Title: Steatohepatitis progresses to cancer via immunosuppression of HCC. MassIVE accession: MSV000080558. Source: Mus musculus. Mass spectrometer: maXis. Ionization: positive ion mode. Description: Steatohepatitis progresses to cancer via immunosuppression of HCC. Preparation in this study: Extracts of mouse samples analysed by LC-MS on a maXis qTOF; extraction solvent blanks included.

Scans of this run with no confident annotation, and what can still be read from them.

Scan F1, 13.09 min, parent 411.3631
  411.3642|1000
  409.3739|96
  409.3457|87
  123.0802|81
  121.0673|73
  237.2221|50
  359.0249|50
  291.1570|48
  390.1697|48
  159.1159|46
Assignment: Tentative composition C29H47O+. This scan alone may not settle the call.

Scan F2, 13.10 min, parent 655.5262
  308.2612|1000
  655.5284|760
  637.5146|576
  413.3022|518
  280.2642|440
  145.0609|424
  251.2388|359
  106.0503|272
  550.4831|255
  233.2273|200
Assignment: Ion C37H71N2O7+, likely [M+H]+ of C37H70N2O7; structure open. Class: Carboxylic acids and derivatives. (p = 0.96).
Possible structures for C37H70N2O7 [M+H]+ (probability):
- CC(C)CCCCCCCCCCCC(=O)OC(CCCCCCCCCCCC(C)C)CC(=O)NCC(=O)NC(CO)C(=O)O (49%)
- NAGlySer 15:0/17:0, CCCCCCCCCCCCCCC(=O)OC(CCCCCCCC)CCCCCCCC(=O)NCC(=O)NC(CO)C(=O)O (5%)
- none of these (46%)
Annotated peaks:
- 655.5284 C37H71N2O7+ precursor
- 637.5146 C37H69N2O6+ (H2O lost)
- 550.4831 C34H64NO4+
- 413.3022 C22H41N2O5+
- 280.2642 C18H34NO+
- 251.2388 C17H31O+
- 233.2273 C17H29+
- 145.0609 C5H9N2O3+
- 106.0503 C3H8NO3+

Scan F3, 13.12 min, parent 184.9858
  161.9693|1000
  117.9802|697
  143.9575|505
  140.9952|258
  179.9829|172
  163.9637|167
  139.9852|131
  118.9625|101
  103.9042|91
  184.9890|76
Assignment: Likely inorganic or metal-containing ion. (p = 0.80)

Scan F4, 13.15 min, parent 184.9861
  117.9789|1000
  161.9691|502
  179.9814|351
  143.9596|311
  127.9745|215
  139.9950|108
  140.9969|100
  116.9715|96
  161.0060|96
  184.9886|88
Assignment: Likely inorganic or metal-containing ion. (p = 0.80)

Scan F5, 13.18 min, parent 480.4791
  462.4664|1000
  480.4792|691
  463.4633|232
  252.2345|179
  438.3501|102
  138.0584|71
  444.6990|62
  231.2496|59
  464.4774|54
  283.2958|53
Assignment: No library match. Tentative formulas, best first: C31H62NO2+ 0.62.

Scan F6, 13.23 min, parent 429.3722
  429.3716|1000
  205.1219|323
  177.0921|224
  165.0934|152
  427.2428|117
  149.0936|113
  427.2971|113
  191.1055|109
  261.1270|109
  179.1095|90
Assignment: The ion is C29H49O2+.

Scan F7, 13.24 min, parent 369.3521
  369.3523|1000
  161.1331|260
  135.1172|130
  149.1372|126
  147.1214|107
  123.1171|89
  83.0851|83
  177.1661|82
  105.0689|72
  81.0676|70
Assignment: The ion is C27H45+.

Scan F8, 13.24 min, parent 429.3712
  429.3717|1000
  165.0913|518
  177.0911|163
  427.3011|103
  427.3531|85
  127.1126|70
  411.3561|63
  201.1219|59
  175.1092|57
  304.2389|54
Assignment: The ion is C29H49O2+. This scan alone may not settle the call. (p = 0.94).
Annotated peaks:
- 429.3717 C29H49O2+ precursor
- 177.0911 C11H13O2+
- 165.0913 C10H13O2+
- 127.1126 C8H15O+

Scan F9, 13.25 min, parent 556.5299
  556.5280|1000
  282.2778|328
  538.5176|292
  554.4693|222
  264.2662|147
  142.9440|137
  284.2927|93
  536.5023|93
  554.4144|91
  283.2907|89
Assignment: Tentative composition C34H70NO4+.

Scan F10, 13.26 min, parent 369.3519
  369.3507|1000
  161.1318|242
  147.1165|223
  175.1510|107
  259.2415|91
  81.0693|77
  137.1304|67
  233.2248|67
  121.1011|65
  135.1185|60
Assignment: The ion is C27H45+.

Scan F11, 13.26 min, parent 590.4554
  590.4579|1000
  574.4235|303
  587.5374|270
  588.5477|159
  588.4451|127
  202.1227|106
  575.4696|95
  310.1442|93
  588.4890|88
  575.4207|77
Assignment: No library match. No formula scored well.

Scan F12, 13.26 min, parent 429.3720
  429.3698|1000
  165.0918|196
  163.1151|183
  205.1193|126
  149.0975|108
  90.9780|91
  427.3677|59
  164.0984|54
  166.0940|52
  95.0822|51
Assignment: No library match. No formula scored well.

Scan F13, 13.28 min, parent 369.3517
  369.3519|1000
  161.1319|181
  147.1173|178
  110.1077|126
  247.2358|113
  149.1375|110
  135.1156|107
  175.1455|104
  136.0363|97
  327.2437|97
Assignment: The ion is C27H45+. This scan alone may not settle the call.

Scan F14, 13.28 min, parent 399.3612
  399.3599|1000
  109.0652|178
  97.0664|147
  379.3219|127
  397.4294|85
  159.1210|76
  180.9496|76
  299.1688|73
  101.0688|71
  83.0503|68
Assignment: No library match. No formula scored well. Fragments with one fitting formula: 109.0652 C7H9O+.

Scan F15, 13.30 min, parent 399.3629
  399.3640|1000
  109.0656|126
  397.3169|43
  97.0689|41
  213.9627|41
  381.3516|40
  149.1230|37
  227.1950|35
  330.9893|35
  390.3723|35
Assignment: Tentative composition C28H47O+.

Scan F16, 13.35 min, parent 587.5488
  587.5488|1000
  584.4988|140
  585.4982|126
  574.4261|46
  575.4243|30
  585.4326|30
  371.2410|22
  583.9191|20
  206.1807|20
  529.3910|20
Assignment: The ion is C36H72N2NaO2+. This ion alone may not settle the call.

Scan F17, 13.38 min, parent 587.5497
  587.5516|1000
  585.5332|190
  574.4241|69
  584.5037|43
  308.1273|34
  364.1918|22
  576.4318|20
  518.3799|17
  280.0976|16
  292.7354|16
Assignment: Tentative composition C36H72N2NaO2+. This ion alone may not settle the call.

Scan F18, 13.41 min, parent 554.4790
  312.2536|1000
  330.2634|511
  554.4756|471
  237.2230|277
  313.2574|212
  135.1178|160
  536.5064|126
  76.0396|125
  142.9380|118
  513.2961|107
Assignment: Ion C33H64NO5+, likely [M+H]+ of C33H63NO5; structure open. This scan alone may not settle the call. (p = 0.71).
Possible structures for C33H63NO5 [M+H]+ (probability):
- Topostin B-553, CCCCCCCCCCCCCC(CC(=O)NCC(=O)O)OC(=O)CCCCCCCCCCCC(C)C (17%)
- 5-oxo-2-(tetradecanoylamino)-5-tetradecoxypentanoic acid, CCCCCCCCCCCCCCOC(=O)CCC(NC(=O)CCCCCCCCCCCCC)C(=O)O (4%)
- none of these (79%)
Annotated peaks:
- 554.4756 C33H64NO5+ precursor
- 330.2634 C18H36NO4+
- 312.2536 C18H34NO3+
- 237.2230 C16H29O+
- 135.1178 C10H15+
- 76.0396 C2H6NO2+

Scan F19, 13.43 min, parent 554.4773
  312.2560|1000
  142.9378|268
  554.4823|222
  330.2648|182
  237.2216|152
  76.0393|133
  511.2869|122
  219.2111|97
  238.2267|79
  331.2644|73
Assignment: Tentative composition C33H64NO5+.

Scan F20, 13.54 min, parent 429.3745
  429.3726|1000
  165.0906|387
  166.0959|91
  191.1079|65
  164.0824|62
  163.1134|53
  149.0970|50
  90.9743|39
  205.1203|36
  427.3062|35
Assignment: Tentative composition C29H49O2+. (p = 0.59).
Annotated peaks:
- 429.3726 C29H49O2+ precursor
- 191.1079 C12H15O2+
- 165.0906 C10H13O2+
- 149.0970 C10H13O+

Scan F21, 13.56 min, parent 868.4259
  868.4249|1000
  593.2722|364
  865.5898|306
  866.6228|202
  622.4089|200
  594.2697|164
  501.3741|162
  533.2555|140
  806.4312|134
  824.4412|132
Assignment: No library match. No formula scored well. Precursor loses CO2 to 824.4412.

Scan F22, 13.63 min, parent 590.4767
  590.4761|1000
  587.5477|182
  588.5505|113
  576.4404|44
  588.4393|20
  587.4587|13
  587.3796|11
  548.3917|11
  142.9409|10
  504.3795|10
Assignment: Tentative composition C36H64NO5+. This scan alone may not settle the call.

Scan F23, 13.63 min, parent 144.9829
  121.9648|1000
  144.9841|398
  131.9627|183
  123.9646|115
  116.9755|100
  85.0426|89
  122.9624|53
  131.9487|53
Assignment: Likely inorganic or metal-containing ion. (p = 0.80)

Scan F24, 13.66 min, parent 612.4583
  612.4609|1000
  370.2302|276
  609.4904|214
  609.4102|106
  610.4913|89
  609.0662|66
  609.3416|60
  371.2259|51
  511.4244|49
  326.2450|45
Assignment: Tentative composition C36H63NNaO5+. This ion alone may not settle the call.

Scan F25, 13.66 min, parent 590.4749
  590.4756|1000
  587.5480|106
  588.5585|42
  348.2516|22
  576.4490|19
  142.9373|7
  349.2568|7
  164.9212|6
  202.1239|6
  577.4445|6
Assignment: The ion is C34H65NNaO5+. This ion alone may not settle the call.

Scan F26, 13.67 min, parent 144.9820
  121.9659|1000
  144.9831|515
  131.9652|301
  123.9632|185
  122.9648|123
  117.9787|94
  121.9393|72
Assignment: Likely inorganic or metal-containing ion. (p = 0.80)

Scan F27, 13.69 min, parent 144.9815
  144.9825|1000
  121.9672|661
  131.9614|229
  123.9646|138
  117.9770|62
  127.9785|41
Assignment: Likely inorganic or metal-containing ion. (p = 0.80)

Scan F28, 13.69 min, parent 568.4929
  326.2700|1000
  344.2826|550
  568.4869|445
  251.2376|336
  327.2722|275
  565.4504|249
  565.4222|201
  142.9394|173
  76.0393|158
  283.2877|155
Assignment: Tentative composition C34H66NO5+.

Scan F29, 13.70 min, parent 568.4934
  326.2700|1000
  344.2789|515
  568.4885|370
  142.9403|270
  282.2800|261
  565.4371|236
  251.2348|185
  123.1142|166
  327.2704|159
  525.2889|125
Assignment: Tentative composition C34H66NO5+. (p = 0.85).
Annotated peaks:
- 568.4885 C34H66NO5+ precursor
- 344.2789 C19H38NO4+
- 326.2700 C19H36NO3+
- 282.2800 C18H36NO+

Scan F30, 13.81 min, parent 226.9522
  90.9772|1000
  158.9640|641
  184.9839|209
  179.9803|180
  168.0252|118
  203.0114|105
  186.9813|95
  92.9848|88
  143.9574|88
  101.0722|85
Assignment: Likely inorganic or metal-containing ion. (p = 0.80)

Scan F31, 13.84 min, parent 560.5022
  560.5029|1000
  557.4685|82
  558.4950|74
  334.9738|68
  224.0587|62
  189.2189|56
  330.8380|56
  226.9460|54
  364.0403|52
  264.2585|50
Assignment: Tentative composition C36H66NO3+. This scan alone may not settle the call.

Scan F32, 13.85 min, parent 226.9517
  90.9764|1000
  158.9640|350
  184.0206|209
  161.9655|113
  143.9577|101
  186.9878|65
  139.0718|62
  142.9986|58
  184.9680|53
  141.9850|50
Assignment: Likely inorganic or metal-containing ion. (p = 0.80)

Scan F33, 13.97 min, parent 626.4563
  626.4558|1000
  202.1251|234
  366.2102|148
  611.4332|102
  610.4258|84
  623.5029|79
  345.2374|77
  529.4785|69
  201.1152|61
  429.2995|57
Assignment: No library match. No formula scored well.

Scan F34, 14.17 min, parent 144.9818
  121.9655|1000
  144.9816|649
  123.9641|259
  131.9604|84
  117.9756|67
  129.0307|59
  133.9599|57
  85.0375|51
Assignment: Likely inorganic or metal-containing ion. (p = 0.80)
